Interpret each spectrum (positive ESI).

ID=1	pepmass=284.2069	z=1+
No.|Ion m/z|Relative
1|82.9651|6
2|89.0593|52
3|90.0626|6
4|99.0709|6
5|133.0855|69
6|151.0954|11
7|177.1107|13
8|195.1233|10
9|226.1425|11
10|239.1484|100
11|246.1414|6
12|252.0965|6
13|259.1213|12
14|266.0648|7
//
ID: Likely formula C12H26O6 ([M+NH4]+, ion C12H30NO6+). A better scan would help confirm this. Estimated probability 0.81. Observed at 43 s.
Fragment ions: 89.0593: C4H9O2+; 133.0855: C6H13O3+; 151.0954: C6H15O4+; 239.1484: C10H23O6+ (loss of C2H7N)

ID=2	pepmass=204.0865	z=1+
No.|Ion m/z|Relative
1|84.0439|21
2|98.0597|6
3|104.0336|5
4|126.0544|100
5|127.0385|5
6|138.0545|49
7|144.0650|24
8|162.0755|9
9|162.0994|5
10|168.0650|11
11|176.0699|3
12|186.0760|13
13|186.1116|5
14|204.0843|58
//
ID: Neutral losses: H2O to 186.0760, 2 H2O to 168.0650, C2H4O2 to 144.0650. By mass alone: 162.0755 C6H12NO4+, 144.0650 C6H10NO3+, 138.0545 C7H8NO2+, 127.0385 C6H7O3+, 126.0544 C6H8NO2+, 104.0336 C3H6NO3+, 98.0597 C5H8NO+, 84.0439 C4H6NO+. No confident formula. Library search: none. Observed at 50 s.

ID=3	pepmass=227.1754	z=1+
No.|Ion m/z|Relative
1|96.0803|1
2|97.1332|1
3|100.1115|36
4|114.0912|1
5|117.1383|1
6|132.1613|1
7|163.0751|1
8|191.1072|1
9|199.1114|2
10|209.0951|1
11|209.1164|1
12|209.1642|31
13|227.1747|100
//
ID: Likely formula C12H22N2O2 ([M+H]+, ion C12H23N2O2+). Estimated probability 0.90. Observed at 47 s.
Fragment ions: 100.1115: C6H14N+; 209.1642: C12H21N2O+ (loss of H2O); 227.1747: precursor
Candidates for C12H22N2O2 [M+H]+, with the chance of each: 1,8-diazacyclotetradeca-7,14-diene-7,14-diol, OC1=NCCCCCC(O)=NCCCCC1 (42%); 1,8-diazacyclotetradecane-2,7-dione, O=C1CCCCC(=O)NCCCCCCN1 (11%); 6-(3,4,5,6-tetrahydro-2H-azepin-7-ylamino)hexanoic acid, O=C(O)CCCCCNC1=NCCCCC1 (6%); not listed (41%)

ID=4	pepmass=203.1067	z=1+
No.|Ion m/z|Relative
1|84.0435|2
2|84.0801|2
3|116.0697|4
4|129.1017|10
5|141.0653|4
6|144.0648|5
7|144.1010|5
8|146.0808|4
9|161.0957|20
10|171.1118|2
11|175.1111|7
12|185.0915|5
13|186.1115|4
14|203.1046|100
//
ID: Neutral losses: CO to 175.1111, C2H2O to 161.0957. By mass alone: 129.1017 C6H13N2O+, 84.0801 C5H10N+. No confident formula. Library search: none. Observed at 49 s.

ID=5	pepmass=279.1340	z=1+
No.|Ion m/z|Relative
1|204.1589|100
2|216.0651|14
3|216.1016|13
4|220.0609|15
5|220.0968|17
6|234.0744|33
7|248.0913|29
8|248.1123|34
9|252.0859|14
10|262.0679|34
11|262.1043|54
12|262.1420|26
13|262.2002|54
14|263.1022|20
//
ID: Neutral losses: CH5N to 248.0913, C2H7N to 234.0744, C3H9N to 220.0609. No confident formula. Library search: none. Observed at 75 s.

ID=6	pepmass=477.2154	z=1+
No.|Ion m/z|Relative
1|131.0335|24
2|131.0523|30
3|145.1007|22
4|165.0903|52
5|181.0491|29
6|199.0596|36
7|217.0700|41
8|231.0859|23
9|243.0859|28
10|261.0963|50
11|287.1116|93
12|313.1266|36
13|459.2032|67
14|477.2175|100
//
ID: Neutral losses: H2O to 459.2032. By mass alone: 145.1007 C11H13+, 131.0335 C5H7O4+. Tentative formulas, best first: C22H37O9S+ (score 0.24, explains 92%). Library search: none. Observed at 53 s.

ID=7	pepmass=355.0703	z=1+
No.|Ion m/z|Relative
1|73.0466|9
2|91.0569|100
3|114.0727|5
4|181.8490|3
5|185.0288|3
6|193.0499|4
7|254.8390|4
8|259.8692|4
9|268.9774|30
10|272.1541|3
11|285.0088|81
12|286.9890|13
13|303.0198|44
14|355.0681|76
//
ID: Reads as siloxane background ion. Estimated probability 0.95. Observed at 29 s.

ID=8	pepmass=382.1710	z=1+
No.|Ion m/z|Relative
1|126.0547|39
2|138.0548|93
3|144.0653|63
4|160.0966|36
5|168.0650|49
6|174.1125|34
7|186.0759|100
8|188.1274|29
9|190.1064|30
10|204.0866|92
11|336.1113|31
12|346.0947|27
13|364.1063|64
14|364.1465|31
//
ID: Likely formula C15H27NO10 ([M+H]+, ion C15H28NO10+). Estimated probability 0.77. Observed at 62 s.
Fragment ions: 126.0547: C6H8NO2+; 138.0548: C7H8NO2+; 144.0653: C6H10NO3+; 160.0966: C7H14NO3+; 168.0650: C8H10NO3+; 174.1125: C8H16NO3+; 186.0759: C8H12NO4+; 188.1274: C9H18NO3+; 190.1064: C8H16NO4+; 204.0866: C8H14NO5+
Candidates for C15H27NO10 [M+H]+, with the chance of each: alpha-Fucp-(1->3)-GlcpNAcOMe, COC1OC(CO)C(O)C(OC2OC(C)C(O)C(O)C2O)C1NC(C)=O (10%); COC1OC(CO)C(OC2OC(C)C(O)C(O)C2O)C(O)C1NC(C)=O (4%); not listed (86%)

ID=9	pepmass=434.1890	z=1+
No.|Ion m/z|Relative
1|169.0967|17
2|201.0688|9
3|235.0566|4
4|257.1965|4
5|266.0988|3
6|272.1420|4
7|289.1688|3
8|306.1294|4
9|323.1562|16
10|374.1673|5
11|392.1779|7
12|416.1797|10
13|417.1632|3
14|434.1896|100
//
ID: Neutral losses: C2H2O to 392.1779, C2H4O2 to 374.1673. By mass alone: 169.0967 C8H13N2O2+. No confident formula. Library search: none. Observed at 58 s.

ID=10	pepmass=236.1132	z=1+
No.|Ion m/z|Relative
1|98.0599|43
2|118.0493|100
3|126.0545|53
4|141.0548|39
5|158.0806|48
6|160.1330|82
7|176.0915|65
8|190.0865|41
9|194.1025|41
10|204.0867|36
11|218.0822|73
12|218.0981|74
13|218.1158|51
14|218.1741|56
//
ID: Likely formula C9H17NO6 ([M+H]+, ion C9H18NO6+). Estimated probability 0.77. Observed at 51 s.
Fragment ions: 98.0599: C5H8NO+; 118.0493: C4H8NO3+; 126.0545: C6H8NO2+; 141.0548: C7H9O3+ (loss of C2H9NO3); 158.0806: C7H12NO3+ (loss of C2H6O3); 176.0915: C7H14NO4+ (loss of C2H4O2); 194.1025: C7H16NO5+ (loss of C2H2O); 204.0867: C8H14NO5+ (loss of CH4O)
Candidates for C9H17NO6 [M+H]+, with the chance of each: CC(=O)OC(C)C(NC(C)C(O)O)C(=O)O (4%); CC(NC(CCCC(=O)O)C(=O)O)C(O)O (4%); O=C(O)CCCC(NCC(O)CO)C(=O)O (3%); not listed (89%)

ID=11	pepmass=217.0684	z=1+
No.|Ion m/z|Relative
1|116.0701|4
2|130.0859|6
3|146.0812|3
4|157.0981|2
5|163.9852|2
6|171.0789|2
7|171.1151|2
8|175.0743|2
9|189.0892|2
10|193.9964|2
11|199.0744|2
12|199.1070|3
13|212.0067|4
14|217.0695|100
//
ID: No confident formula. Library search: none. Observed at 38 s.

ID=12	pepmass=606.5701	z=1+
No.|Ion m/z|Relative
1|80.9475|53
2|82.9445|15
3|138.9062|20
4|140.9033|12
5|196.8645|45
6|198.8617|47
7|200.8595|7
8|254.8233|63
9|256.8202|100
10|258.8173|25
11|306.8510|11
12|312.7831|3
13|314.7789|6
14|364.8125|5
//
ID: Reads as inorganic or metal-containing ion. Estimated probability 0.80. Observed at 35 s.

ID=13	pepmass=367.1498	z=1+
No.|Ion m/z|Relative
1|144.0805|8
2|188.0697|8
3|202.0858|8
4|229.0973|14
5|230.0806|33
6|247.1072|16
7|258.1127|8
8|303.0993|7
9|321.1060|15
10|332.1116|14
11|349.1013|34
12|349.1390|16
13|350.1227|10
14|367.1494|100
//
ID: The ion is C17H23N2O7+. Estimated probability 1.00. Observed at 73 s.
Fragment ions: 144.0805: C10H10N+; 188.0697: C11H10NO2+; 202.0858: C12H12NO2+; 229.0973: C13H13N2O2+; 230.0806: C13H12NO3+; 247.1072: C13H15N2O3+; 321.1060: C15H17N2O6+ (loss of C2H6O); 332.1116: C17H18NO6+ (loss of H2O + NH3); 349.1390: C17H21N2O6+ (loss of H2O); 350.1227: C17H20NO7+ (loss of NH3); 367.1494: precursor

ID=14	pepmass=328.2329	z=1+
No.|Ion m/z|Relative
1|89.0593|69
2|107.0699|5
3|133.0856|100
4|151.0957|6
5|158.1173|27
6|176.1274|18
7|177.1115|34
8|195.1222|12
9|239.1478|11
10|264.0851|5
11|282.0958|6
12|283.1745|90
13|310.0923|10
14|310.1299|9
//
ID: Best ion formula, uncertain: C14H34NO7+. Likely class: Organooxygen compounds. Estimated probability 0.90. Observed at 42 s.
Fragment ions: 89.0593: C4H9O2+; 107.0699: C4H11O3+; 133.0856: C6H13O3+; 151.0957: C6H15O4+; 158.1173: C8H16NO2+; 176.1274: C8H18NO3+; 177.1115: C8H17O4+; 195.1222: C8H19O5+; 239.1478: C10H23O6+ (loss of C4H11NO); 283.1745: C12H27O7+ (loss of C2H7N)

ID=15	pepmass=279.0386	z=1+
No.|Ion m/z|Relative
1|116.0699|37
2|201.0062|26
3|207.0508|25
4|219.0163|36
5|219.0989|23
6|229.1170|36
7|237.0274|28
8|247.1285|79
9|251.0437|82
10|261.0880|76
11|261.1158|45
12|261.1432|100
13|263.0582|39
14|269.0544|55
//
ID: Neutral losses: CO to 251.0437, C2H2O to 237.0274, C2H4O2 to 219.0163. By mass alone: 116.0699 C5H10NO2+. No confident formula. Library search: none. Observed at 48 s.

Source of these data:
Source given for the study: environmental samples
Mass spectrometer: LTQ Orbitrap Elite
Preparation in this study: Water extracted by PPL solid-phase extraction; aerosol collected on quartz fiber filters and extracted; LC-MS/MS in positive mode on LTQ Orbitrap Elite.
Site: Border Field
Latitude and longitude as deposited: 32.54 N, 117.13 W
Setting: surf zone
Extract: PPL solid-phase extraction
Method: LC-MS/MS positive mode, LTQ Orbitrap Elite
Material: seawater or river water
Data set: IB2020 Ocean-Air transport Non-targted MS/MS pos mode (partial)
